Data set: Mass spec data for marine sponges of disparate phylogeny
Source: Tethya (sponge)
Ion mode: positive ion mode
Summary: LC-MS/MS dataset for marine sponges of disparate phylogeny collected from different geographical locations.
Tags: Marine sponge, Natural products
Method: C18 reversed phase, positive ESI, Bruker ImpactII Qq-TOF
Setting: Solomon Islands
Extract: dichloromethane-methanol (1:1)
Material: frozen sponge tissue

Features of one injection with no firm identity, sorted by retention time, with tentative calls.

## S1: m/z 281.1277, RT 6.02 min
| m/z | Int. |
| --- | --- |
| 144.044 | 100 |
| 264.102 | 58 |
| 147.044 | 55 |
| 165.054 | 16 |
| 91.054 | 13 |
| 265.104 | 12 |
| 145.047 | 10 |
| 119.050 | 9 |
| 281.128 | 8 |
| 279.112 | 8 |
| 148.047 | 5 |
Mass differences fit NH3 to 264.102. Peaks explained: 264.102 C17H14NO2+, 147.044 C9H7O2+, 144.044 C9H6NO+. Likely formula C17H16N2O2 ([M+H]+, ion C17H17N2O2+).

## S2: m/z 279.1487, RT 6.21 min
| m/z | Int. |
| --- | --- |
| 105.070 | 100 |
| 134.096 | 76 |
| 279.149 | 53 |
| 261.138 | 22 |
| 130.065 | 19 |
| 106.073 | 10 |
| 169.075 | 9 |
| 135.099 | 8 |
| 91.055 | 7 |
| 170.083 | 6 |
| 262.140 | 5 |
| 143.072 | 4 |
Mass differences fit H2O to 261.138. Fragments: 261.138 C18H17N2+, 169.075 C11H9N2+, 134.096 C9H12N+, 130.065 C9H8N+, 105.070 C8H9+, 91.055 C7H7+. [M+H]+ of C18H18N2O, probably 1-(1H-indol-3-yl)-2-(2-phenylethylamino)ethanone, O=C(CNCCc1ccccc1)c1c[nH]c2ccccc12. Class: Indoles and derivatives.
Chance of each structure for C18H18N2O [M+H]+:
- 1-(1H-indol-3-yl)-2-(2-phenylethylamino)ethanone, O=C(CNCCc1ccccc1)c1c[nH]c2ccccc12 (74%)
- none of these (26%)

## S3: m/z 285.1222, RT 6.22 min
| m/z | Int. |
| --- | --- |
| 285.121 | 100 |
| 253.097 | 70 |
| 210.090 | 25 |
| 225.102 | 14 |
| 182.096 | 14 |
Mass differences fit CH4O to 253.097, C2H4O2 to 225.102, C2H5NO2 to 210.090. Fragments: 253.097 C15H13N2O2+, 225.102 C14H13N2O+, 210.090 C14H12NO+. Likely formula C16H16N2O3 ([M+H]+, ion C16H17N2O3+).

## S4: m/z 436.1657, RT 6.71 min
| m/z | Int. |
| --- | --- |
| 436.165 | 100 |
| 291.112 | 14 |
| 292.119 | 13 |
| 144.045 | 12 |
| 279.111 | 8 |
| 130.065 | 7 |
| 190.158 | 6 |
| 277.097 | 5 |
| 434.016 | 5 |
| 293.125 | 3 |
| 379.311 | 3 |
By mass alone: 130.065 C9H8N+. Formula candidates: C27H22N3O3+, score 0.19. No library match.

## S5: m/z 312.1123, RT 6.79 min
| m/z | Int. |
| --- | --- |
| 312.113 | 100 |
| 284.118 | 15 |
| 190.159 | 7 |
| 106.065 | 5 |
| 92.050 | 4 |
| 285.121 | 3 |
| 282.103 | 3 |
Mass differences fit CO to 284.118, CH2O to 282.103. Fragment formulas: 284.118 C19H14N3+, 282.103 C19H12N3+, 92.050 C6H6N+. Tentative composition C20H14N3O+.

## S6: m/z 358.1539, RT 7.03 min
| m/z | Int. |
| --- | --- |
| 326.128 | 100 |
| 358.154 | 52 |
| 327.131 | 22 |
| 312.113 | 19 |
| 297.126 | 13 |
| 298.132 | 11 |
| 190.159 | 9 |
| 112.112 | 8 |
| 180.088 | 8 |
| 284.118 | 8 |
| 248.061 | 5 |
Mass differences fit CH4O to 326.128, C2H6O to 312.113, C2H4O2 to 298.132. By mass alone: 112.112 C7H14N+. Formula candidates: C22H20N3O2+, score 0.47. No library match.

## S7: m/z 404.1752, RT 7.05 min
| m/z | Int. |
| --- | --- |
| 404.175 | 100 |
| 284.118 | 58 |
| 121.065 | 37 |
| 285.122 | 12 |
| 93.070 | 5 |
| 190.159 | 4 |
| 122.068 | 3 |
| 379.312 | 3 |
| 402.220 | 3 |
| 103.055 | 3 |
By mass alone: 93.070 C7H9+. No formula scored well. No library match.

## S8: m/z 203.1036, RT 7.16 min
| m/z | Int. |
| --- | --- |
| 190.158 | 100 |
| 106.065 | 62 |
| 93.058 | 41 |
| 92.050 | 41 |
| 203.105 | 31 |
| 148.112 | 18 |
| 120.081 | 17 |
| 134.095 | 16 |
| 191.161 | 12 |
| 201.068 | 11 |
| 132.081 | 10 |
No formula scored well. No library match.

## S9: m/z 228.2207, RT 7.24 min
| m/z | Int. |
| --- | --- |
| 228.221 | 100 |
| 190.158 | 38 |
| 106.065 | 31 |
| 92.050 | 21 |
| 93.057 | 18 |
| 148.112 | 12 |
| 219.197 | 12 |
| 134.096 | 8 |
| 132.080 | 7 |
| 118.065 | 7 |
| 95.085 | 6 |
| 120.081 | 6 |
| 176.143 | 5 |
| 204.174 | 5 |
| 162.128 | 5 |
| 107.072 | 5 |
No formula scored well. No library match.

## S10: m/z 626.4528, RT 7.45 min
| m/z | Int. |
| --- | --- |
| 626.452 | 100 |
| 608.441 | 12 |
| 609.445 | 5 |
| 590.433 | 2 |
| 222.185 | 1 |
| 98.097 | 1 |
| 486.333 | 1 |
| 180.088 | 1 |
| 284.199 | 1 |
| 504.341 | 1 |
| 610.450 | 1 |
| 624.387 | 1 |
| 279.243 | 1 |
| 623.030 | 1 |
Mass differences fit H2O to 608.441, 2 H2O to 590.433. Assigned ions: 608.441 C37H58N3O4+, 590.433 C37H56N3O3+, 486.333 C28H44N3O4+, 284.199 C19H26NO+, 222.185 C14H24NO+, 98.097 C6H12N+. Tentative composition C37H60N3O5+.
Chance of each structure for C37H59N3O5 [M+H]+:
- CCCCCC1C=CC(CCCCCC(C(=O)O)C(O)CCC2(O)CC(CC3=CCNC(N)=C3)CC2CC2=NC=CC2)C(O)C1 (in silico) (14%)
- CCCCCC1C=CC(CCCCCC(C(=O)O)C(O)C2C=CC3C(Cc4ccnc(N)c4)C(CNCC)CC3(O)C2)C(O)C1 (3%)
- none of these (83%)

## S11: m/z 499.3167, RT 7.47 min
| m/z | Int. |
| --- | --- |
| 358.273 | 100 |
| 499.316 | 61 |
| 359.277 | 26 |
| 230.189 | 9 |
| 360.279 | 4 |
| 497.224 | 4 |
Formula candidates: C29H43N2O5+, score 0.18. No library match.

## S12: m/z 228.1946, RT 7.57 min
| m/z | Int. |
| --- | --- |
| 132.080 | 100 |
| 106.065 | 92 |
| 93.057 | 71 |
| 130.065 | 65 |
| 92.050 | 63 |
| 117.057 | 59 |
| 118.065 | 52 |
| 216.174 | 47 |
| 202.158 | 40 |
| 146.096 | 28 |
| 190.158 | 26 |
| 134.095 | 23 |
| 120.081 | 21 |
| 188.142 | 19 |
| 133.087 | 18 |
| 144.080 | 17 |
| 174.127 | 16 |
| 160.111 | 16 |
Composition C13H26NO2+; not identified further. This scan alone may not settle the call. Much of the strong signal is not assigned to this ion.

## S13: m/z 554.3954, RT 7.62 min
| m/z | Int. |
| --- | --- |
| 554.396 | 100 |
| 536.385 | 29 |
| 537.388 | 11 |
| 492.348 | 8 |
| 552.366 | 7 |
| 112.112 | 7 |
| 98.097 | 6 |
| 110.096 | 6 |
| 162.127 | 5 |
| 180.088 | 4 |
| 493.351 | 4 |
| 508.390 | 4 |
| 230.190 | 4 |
Mass differences fit H2O to 536.385, CH2O2 to 508.390. Peaks explained: 536.385 C33H50N3O3+, 492.348 C32H46NO3+, 162.127 C11H16N+, 112.112 C7H14N+, 110.096 C7H12N+, 98.097 C6H12N+. Tentative composition C33H52N3O4+.
Chance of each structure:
- CC1C(O)CCC2CC(CCC3C#CCC4CC(C)(CCN4)NCC(O)(CC(=O)O)C4C=CC(O)C(C3)C4)CCN21 as [M+H-H2O]+ (24%)
- CC(CCC(=O)N1CCN(c2ccccn2)CC1)C1CCC2C3C(O)CC4CC(O)CCC4(C)C3CC(O)C12C as [M+H]+ (3%)
- none of these (73%)

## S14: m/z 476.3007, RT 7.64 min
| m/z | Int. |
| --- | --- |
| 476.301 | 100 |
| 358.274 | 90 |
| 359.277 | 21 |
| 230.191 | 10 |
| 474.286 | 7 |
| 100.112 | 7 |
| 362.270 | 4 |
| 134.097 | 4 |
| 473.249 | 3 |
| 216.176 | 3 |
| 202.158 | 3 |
Fragments: 358.274 C23H36NO2+, 230.191 C16H24N+. Likely formula C27H41NO6 ([M+H]+, ion C27H42NO6+).

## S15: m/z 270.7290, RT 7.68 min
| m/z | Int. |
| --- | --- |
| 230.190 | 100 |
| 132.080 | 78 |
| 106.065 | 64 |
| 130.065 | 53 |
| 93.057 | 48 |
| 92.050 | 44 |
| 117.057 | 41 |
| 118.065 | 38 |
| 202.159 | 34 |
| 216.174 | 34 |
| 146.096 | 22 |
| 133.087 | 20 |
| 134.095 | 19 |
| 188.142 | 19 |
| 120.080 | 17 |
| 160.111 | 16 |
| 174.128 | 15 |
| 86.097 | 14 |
No formula scored well. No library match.

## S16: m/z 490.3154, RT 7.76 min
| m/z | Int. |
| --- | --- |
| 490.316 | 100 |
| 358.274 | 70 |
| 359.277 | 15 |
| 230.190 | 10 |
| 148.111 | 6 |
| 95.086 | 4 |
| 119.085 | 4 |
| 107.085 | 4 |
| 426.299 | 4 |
Mass differences fit C5H8O4 to 358.274. Tentative composition C28H44NO6+. This scan alone may not settle the call.

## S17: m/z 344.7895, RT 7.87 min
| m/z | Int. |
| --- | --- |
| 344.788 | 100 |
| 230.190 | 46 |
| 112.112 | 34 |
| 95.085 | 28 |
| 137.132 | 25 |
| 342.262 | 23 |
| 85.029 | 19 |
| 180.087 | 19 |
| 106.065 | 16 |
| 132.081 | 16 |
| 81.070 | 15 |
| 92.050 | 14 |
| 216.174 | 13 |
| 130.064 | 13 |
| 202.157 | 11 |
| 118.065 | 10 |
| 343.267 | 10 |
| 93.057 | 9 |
By mass alone: 132.081 C9H10N+, 112.112 C7H14N+, 106.065 C7H8N+, 95.085 C7H11+, 85.029 C4H5O2+. No formula scored well. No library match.

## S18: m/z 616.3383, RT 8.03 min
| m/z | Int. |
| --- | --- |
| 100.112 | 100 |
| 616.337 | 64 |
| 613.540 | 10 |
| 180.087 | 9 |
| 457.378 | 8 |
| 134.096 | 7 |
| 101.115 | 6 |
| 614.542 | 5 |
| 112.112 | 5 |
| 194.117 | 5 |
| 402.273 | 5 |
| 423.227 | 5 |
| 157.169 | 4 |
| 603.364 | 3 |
By mass alone: 134.096 C9H12N+, 112.112 C7H14N+, 100.112 C6H14N+. No formula scored well. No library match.

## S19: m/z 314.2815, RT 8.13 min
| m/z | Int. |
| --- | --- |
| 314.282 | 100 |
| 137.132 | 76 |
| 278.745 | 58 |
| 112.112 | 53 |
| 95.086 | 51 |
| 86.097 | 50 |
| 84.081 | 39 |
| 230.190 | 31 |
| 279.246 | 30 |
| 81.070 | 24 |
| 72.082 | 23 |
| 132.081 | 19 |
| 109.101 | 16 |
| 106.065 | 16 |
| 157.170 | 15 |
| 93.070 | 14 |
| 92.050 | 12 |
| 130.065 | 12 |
Mass differences fit H2O + NH3 to 279.246. By mass alone: 112.112 C7H14N+, 95.086 C7H11+, 86.097 C5H12N+, 84.081 C5H10N+, 81.070 C6H9+. No formula scored well. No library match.

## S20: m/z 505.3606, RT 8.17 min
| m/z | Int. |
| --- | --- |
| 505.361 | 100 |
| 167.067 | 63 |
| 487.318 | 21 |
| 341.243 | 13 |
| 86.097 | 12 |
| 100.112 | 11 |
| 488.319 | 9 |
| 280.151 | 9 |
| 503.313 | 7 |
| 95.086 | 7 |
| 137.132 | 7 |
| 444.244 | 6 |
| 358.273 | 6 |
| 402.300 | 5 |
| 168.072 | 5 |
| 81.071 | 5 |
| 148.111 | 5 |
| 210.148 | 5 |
By mass alone: 100.112 C6H14N+, 95.086 C7H11+, 86.097 C5H12N+, 81.071 C6H9+. No formula scored well. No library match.

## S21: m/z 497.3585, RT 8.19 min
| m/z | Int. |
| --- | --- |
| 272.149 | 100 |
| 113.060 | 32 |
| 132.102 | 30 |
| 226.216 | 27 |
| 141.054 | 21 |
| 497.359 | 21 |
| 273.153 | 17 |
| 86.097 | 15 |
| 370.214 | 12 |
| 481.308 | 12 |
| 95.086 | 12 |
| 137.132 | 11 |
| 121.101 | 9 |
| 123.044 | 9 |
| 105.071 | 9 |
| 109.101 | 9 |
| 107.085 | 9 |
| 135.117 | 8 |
By mass alone: 109.101 C8H13+, 107.085 C8H11+, 105.071 C8H9+, 95.086 C7H11+, 86.097 C5H12N+. Formula candidates: C27H49N2O6+, score 0.29. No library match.

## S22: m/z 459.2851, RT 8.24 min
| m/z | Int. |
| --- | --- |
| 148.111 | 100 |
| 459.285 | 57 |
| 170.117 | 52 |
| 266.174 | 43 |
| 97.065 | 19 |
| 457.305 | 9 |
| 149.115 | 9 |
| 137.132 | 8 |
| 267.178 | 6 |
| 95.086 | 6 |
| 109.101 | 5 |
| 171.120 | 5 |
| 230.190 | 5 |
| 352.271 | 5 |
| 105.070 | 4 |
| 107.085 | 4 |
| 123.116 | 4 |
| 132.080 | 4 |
By mass alone: 109.101 C8H13+, 95.086 C7H11+. Formula candidates: C26H39N2O5+, score 0.30. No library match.

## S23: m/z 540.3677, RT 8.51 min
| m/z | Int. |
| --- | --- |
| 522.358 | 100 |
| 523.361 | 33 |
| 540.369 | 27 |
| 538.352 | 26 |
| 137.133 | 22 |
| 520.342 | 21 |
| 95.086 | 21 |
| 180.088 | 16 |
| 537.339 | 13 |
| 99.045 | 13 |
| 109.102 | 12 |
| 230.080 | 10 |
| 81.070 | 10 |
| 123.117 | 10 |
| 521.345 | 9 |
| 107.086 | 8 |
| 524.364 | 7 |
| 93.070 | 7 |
Mass differences fit H2O to 522.358. Formula candidates: C26H55NO8P+, score 0.61; C31H51NNaO5+, score 0.16. Top candidate: [M+H]+ of C26H54NO8P. Assuming C26H55NO8P+: peaks explained: 522.358 C26H53NO7P+, 180.088 C6H14NO5+, 109.102 C8H13+, 99.045 C5H7O2+, 95.086 C7H11+, 81.070 C6H9+. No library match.

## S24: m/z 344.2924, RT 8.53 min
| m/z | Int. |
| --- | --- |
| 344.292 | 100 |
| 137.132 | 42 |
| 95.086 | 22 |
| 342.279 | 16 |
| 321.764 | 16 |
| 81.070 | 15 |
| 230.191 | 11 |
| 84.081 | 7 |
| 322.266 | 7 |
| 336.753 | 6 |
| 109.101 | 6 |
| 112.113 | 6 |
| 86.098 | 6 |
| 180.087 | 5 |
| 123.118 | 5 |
Formula candidates: C23H38NO+, score 0.53. Assuming C23H38NO+: peaks explained: 230.191 C16H24N+, 112.113 C7H14N+, 109.101 C8H13+, 95.086 C7H11+, 84.081 C5H10N+, 81.070 C6H9+. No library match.

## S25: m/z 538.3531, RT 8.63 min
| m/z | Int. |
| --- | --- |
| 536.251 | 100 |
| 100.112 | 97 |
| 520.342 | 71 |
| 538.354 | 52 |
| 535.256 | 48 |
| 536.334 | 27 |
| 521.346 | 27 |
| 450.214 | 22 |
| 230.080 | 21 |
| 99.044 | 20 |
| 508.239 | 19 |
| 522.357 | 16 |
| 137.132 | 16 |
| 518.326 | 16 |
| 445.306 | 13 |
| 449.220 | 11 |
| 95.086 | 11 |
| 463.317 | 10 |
Mass differences fit H2O to 520.342. By mass alone: 100.112 C6H14N+, 95.086 C7H11+. No formula scored well. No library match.
